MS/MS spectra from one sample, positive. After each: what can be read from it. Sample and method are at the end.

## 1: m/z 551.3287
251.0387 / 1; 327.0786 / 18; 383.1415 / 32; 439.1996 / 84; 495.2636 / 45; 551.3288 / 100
Best ion formula, uncertain: C34H48O4P+. Another ion of the same compound would help confirm this. RT = 5.6 min

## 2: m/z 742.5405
184.0733 / 13 "C5H15NO4P+"; 558.4855 / 1; 559.4912 / 6 "C40H63O+"; 682.4771 / 1; 683.4813 / 11; 694.4335 / 1
730.5375 / 2; 731.5370 / 2; 732.5341 / 1; 732.5651 / 1; 742.5433 / 100 "C41H77NO8P+ precursor"
Best ion formula, uncertain: C41H77NO8P+. A better scan would help confirm this. RT = 5.5 min

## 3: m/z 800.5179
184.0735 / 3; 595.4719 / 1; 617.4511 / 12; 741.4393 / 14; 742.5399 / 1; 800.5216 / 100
Best ion formula, uncertain: C44H76NNaO8P+. Likely class: Glycerophospholipids. RT = 5.4 min

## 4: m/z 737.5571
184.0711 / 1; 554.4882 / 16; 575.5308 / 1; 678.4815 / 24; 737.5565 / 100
The ion is C40H79N2NaO6P+. RT = 5.6 min

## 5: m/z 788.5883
184.0735 / 14 "C5H15NO4P+"; 730.5377 / 100 "C40H77NO8P+ loss of C2H6N2"; 788.5840 / 38
Best ion formula, uncertain: C42H83N3O8P+. RT = 5.6 min.
Structure candidates for C42H82N3O8P [M+H]+, most likely first: CCCCCCCCCCCCCCCC(=O)OCC(COP(=O)([O-])OCC[N+](C)(C)C)OC(=O)CCCCCCCCCCCCC1(CCCC)N=N1: 14% | CCCCCCCCCCCCCCCCCC(=O)OCC(COP(=O)([O-])OCC[N+](C)(C)C)OC(=O)CCCCCCCCCCC1(CCCC)N=N1: 5% | CCCCCCCCCCCCCCCCCC(=O)OCC(COP(=O)([O-])OCC[N+](C)(C)C)OC(=O)CCCCC1(CCCCCCCCCC)N=N1: 3% | not listed: 78%

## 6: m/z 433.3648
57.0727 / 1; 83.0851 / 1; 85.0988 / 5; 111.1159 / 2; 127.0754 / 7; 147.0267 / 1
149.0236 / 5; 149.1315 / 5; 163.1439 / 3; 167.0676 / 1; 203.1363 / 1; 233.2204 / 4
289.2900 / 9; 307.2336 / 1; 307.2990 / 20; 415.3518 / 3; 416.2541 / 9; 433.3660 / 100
Low-mass fragments fit 163.1439 C7H19N2O2+, 83.0851 C6H11+. No confident formula. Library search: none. RT = 5.4 min

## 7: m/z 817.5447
163.1115 / 2; 179.1064 / 2; 203.1440 / 1; 217.1591 / 11 "C15H21O+"; 219.1749 / 66 "C15H23O+"; 260.1647 / 5 "C16H22NO2+"
336.1904 / 1; 346.1766 / 14 "C18H24N3O4+"; 508.2774 / 1; 554.3572 / 1; 564.3417 / 52; 576.2693 / 3 "C32H38N3O7+"
632.3323 / 18 "C36H46N3O7+"; 688.3947 / 22 "C40H54N3O7+"; 744.4557 / 13; 772.5285 / 3 "C47H70N3O6+ loss of CH3NO"; 782.5096 / 21 "C48H68N3O6+ loss of H2O + NH3"; 817.5450 / 100 "C48H73N4O7+ precursor"
C48H73N4O7+; most likely C48H69N3O7 as [M+NH4]+. No structure assigned. Likely class: Benzene and substituted derivatives. RT = 5.3 min.
Structure candidates for C48H69N3O7 [M+NH4]+, most likely first: CC(C)(C)c1cc(Cn2c(=O)n(Cc3cc(C(C)(C)C)c(O)c(C(C)(C)C)c3)c(=O)n(C(O)c3cc(C(C)(C)C)c(O)c(C(C)(C)C)c3)c2=O)cc(C(C)(C)C)c1O (in silico): 12% | CC(C)(C)c1cc(Cn2c(=O)n(Cc3cc(C(C)(C)C)c(O)c(C(C)(C)C)c3)c(=O)n(Cc3cc(C(C)(C)C)c(O)c(C(C)(C)CO)c3)c2=O)cc(C(C)(C)C)c1O (in silico): 4% | not listed: 84%

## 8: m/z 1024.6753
252.2669 / 1; 264.2702 / 16 "C18H34N+"; 282.2788 / 2; 490.5025 / 1; 502.4944 / 7; 504.5120 / 1
520.5079 / 72; 538.5165 / 12; 613.5001 / 1; 682.5671 / 6 "C40H76NO7+"; 700.5792 / 2; 844.6107 / 19
862.6222 / 8; 1006.6666 / 83 "C52H96NO17+ loss of H2O"; 1024.6776 / 100 "C52H98NO18+ precursor"
[M+H]+ of C52H97NO18; a weak lead is iGb3Cer d18:1/16:0, CCCCCCCCCCCCCC=CC(O)C(COC1OC(CO)C(OC2OC(CO)C(O)C(OC3OC(CO)C(O)C(O)C3O)C2O)C(O)C1O)NC(=O)CCCCCCCCCCCCCCC or something close to it. Likely class: Sphingolipids. RT = 5.6 min.
Structure candidates for C52H97NO18 [M+H]+, most likely first: CCCCCCCCCCCCCC=CC(O)C(COC1OC(CO)C(OC2OC(CO)C(OC3OC(CO)C(O)C(O)C3O)C(O)C2O)C(O)C1O)NC(=O)CCCCCCCCCCCCCCC: 27% | iGb3Cer d18:1/16:0, CCCCCCCCCCCCCC=CC(O)C(COC1OC(CO)C(OC2OC(CO)C(O)C(OC3OC(CO)C(O)C(O)C3O)C2O)C(O)C1O)NC(=O)CCCCCCCCCCCCCCC: 7% | CCCCCCCCCCCCCC=CC(O)C(COC1OC(COC2OC(COC3OC(CO)C(O)C(O)C3O)C(O)C(O)C2O)C(O)C(O)C1O)NC(=O)CCCCCCCCCCCCCCC: 4% | not listed: 62%

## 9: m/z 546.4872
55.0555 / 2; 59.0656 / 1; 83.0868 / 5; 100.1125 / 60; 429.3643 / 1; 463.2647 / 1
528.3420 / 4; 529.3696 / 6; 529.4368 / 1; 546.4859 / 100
Low-mass fragments fit 100.1125 C6H14N+. Tentative formulas, best first: C35H64NO3+ (39% of fragment height). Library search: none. RT = 5.4 min

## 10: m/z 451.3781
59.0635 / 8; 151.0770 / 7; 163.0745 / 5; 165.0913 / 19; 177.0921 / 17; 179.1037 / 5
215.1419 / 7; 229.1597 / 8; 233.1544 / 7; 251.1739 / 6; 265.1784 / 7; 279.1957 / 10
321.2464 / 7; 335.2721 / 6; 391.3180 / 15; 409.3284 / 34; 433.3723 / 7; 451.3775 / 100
Best ion formula, uncertain: C28H51O4+. A better scan would help confirm this. RT = 5.5 min

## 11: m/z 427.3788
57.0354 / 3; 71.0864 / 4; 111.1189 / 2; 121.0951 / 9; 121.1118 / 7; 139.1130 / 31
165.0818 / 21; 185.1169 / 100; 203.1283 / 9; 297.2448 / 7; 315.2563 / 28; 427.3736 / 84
Tentative formulas, best first: C26H51O4+ (55% of fragment height). The first would be C26H50O4 as [M+H]+. Under C26H51O4+: assigned ions: 297.2448 C18H33O3+, 203.1283 C10H19O4+, 185.1169 C10H17O3+, 139.1130 C9H15O+. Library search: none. RT = 5.4 min

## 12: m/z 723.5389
146.9823 / 1; 500.4809 / 1; 518.4921 / 1; 540.4749 / 23 "C34H63NNaO2+"; 664.4675 / 36 "C36H68NNaO6P+ loss of C3H9N"; 721.2311 / 1
723.5389 / 100 "C39H77N2NaO6P+ precursor"
Tentatively the lipid SM 34:2;O2 (C39H77N2O6P, [M+Na]+). RT = 5.2 min

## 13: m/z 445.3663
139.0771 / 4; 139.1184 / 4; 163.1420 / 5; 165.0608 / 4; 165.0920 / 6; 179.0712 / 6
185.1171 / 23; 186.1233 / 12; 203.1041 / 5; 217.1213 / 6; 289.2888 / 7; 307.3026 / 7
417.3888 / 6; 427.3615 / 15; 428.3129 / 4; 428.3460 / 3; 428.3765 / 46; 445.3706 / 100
The ion is C29H49O3+. A better scan would help confirm this. RT = 5.5 min

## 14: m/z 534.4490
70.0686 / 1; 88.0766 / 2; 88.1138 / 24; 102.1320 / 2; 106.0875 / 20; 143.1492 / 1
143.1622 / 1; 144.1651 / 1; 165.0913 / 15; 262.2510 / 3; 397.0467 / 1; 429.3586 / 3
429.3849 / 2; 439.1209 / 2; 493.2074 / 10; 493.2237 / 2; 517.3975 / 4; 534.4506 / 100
Low-mass fragments fit 106.0875 C4H12NO2+, 88.0766 C4H10NO+. No confident formula. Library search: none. RT = 5.3 min

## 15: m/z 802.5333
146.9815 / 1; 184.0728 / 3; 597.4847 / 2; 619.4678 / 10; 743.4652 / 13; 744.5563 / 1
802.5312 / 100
Precursor loses C3H9N to 743.4652. No confident formula. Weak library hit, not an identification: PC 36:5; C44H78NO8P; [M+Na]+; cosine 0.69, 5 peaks. RT = 5.5 min

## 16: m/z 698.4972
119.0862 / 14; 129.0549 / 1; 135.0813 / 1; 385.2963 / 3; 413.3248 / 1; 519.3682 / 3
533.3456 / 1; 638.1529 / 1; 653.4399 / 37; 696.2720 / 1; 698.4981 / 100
Precursor loses C2H7N to 653.4399. Low-mass fragments fit 119.0862 C9H11+. No confident formula. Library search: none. RT = 5.4 min

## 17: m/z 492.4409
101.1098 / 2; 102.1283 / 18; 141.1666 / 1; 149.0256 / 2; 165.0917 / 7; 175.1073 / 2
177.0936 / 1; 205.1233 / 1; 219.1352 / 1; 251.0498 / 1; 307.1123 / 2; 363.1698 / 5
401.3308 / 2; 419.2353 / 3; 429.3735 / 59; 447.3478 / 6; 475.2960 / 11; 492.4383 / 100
Tentative formulas, best first: C31H58NO3+ (46% of fragment height). Under C31H58NO3+: peaks explained: 429.3735 C29H49O2+, 165.0917 C10H13O2+, 102.1283 C6H16N+. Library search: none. RT = 5.4 min

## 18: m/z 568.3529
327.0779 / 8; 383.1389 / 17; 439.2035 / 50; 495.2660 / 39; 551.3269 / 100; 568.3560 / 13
C34H51NO4P+; most likely C34H47O4P as [M+NH4]+. No structure assigned. RT = 5.6 min

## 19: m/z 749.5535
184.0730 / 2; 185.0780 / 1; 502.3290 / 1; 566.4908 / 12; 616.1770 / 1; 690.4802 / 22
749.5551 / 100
The ion is C41H79N2NaO6P+. RT = 5.5 min

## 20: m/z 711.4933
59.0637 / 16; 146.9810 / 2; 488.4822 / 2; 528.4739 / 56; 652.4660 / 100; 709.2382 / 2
Best ion formula, uncertain: C42H67N2O7+. Another ion of the same compound would help confirm this. RT = 5.4 min

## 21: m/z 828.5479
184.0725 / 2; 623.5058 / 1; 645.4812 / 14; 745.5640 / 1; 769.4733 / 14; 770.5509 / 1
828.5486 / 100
The ion is C46H80NNaO8P+. RT = 5.9 min

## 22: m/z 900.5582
313.2734 / 1; 623.5032 / 100; 842.5889 / 3; 883.5334 / 15 "C47H80O13P+ loss of NH3"; 900.5540 / 24 "C47H83NO13P+ precursor"
C47H83NO13P+; most likely C47H79O13P as [M+NH4]+. No structure assigned. Likely class: Glycerophospholipids. RT = 5.2 min

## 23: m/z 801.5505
163.1124 / 1; 203.1440 / 10 "C14H19O+"; 219.1749 / 100 "C15H23O+"; 219.7941 / 1; 219.9279 / 1; 220.0289 / 1
220.1445 / 4; 560.2756 / 2; 566.3616 / 2; 616.3389 / 2; 672.4001 / 3; 728.4642 / 10 "C44H62N3O6+ loss of C4H11N"
784.5250 / 39 "C48H70N3O6+ loss of NH3"; 798.9955 / 2; 801.5510 / 54 "C48H73N4O6+ precursor"
Tentatively Irganox 3114, CC(C)(C)c1cc(Cn2c(=O)n(Cc3cc(C(C)(C)C)c(O)c(C(C)(C)C)c3)c(=O)n(Cc3cc(C(C)(C)C)c(O)c(C(C)(C)C)c3)c2=O)cc(C(C)(C)C)c1O (C48H69N3O6, [M+NH4]+). Likely class: Benzene and substituted derivatives. RT = 5.6 min.
Structure candidates for C48H69N3O6 [M+NH4]+, most likely first: Irganox 3114, CC(C)(C)c1cc(Cn2c(=O)n(Cc3cc(C(C)(C)C)c(O)c(C(C)(C)C)c3)c(=O)n(Cc3cc(C(C)(C)C)c(O)c(C(C)(C)C)c3)c2=O)cc(C(C)(C)C)c1O: 66% | not listed: 34%

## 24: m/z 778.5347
146.9818 / 1 "C2H5NaO4P+"; 184.0734 / 1; 573.4882 / 3; 595.4695 / 12; 719.4601 / 15; 778.5338 / 100 "C42H78NNaO8P+ precursor"
Best ion formula, uncertain: C42H78NNaO8P+. RT = 5.7 min

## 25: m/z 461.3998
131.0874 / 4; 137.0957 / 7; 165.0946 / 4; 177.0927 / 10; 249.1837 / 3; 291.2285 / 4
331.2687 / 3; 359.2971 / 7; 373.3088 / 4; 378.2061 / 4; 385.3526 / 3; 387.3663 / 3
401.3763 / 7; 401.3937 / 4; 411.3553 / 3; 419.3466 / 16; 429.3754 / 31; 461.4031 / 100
The ion is C30H53O3+. A better scan would help confirm this. RT = 5.1 min

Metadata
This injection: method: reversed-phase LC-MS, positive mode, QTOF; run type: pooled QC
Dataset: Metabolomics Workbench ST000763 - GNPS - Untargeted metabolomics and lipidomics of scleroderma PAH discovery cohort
